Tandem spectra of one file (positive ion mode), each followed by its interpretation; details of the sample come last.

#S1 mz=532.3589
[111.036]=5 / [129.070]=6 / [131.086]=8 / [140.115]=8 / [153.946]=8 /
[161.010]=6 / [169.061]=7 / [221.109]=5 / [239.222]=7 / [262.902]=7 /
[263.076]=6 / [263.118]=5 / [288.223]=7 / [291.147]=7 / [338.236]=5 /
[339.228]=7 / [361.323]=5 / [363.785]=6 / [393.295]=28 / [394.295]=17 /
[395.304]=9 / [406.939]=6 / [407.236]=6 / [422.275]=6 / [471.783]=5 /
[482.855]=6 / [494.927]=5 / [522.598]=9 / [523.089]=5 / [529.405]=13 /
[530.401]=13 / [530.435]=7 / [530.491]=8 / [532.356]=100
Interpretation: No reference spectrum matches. No formula scored well. Fragments with one fitting formula: 131.086 C10H11+, 129.070 C10H9+. Retention time: 466 s.

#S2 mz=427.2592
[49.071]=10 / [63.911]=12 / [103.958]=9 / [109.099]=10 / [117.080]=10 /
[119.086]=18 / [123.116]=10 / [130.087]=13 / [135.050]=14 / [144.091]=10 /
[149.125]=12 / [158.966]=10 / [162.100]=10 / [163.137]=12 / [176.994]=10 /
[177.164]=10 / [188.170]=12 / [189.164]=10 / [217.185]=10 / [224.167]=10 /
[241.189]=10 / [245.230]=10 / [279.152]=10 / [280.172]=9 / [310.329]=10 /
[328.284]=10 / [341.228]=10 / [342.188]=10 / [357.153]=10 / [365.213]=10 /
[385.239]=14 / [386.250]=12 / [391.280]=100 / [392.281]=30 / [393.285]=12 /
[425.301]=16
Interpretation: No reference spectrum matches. No formula scored well. Fragments with one fitting formula: 130.087 C6H12NO2+, 119.086 C9H11+. Retention time: 446 s.

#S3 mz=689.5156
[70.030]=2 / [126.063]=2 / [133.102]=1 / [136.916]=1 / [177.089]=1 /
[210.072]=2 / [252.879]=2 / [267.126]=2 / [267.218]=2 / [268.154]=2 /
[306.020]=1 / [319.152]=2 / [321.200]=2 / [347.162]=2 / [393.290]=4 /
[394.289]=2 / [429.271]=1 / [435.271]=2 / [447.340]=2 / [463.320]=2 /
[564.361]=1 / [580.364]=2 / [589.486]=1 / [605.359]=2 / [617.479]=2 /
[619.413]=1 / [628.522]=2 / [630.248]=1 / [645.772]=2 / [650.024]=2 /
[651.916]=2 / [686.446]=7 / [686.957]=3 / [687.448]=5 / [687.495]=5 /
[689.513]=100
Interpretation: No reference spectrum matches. No formula scored well. Fragments with one fitting formula: 133.102 C10H13+, 70.030 C3H4NO+. Retention time: 479 s.

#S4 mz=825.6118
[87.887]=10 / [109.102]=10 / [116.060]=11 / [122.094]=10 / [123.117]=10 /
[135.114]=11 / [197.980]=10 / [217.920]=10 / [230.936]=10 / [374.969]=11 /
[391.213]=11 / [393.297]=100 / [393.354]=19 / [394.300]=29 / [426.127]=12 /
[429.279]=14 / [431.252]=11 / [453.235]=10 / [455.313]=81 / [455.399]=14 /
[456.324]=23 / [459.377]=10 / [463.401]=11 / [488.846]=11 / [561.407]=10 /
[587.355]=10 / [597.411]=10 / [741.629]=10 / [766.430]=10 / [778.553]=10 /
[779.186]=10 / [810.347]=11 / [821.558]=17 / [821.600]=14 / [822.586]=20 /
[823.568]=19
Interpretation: Best ion formula, uncertain: C46H86N2O8P+. Retention time: 496 s.

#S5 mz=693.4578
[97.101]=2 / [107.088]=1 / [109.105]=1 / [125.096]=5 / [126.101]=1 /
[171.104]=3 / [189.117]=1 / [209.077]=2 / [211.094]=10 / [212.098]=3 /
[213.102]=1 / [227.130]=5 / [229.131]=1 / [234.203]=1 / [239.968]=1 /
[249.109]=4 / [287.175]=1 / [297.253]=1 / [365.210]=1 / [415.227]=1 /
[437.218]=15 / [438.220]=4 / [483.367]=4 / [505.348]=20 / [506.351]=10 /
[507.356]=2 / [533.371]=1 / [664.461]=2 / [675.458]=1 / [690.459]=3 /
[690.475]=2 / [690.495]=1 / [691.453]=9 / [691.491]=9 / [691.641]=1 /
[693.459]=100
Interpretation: Composition C37H66NaO10+; not identified further. A better scan would help confirm this. Retention time: 458 s.

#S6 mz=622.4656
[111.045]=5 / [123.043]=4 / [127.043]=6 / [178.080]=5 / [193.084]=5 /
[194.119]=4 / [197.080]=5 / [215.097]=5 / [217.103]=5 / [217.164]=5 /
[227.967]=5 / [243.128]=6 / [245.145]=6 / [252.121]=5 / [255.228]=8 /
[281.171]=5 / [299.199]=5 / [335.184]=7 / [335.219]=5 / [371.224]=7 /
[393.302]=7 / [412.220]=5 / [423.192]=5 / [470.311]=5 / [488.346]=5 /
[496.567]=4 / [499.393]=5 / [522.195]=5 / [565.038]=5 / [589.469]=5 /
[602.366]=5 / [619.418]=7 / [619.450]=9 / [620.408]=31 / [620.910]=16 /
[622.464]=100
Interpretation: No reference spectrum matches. No formula scored well. Fragments with one fitting formula: 111.045 C6H7O2+. Retention time: 494 s.

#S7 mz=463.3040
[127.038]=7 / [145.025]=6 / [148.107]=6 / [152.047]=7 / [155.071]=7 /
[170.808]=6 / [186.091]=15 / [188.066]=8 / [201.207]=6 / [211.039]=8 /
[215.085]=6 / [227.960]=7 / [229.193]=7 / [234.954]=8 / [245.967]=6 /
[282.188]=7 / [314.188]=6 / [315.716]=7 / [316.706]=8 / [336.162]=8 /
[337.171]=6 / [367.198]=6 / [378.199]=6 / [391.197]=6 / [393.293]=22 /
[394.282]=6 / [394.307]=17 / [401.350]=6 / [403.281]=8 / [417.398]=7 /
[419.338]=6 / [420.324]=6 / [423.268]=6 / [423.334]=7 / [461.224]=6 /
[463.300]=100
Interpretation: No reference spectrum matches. No formula scored well. Mass differences fit C2H4O2 to 403.281. Fragments with one fitting formula: 155.071 C8H11O3+, 148.107 C5H14N3O2+. Retention time: 496 s.

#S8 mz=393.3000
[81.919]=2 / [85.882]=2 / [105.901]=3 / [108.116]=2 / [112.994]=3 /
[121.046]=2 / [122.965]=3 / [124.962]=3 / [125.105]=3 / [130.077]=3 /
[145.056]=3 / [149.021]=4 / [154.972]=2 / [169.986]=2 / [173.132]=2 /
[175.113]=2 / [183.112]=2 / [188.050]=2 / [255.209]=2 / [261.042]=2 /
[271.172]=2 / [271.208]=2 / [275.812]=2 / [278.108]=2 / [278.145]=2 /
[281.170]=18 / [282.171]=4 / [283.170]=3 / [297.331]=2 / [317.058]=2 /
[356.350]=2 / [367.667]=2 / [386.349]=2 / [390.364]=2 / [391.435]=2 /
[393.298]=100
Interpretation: Best ion formula, uncertain: C22H42NaO4+. Another ion of the same compound would help confirm this. Retention time: 464 s.

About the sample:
Acquired on: maXis
Study design: Swab samples were collected from a laptop surface and analysed by LC-MS/MS to profile surface chemistry.
Run type: blank
Dataset: laptop v3
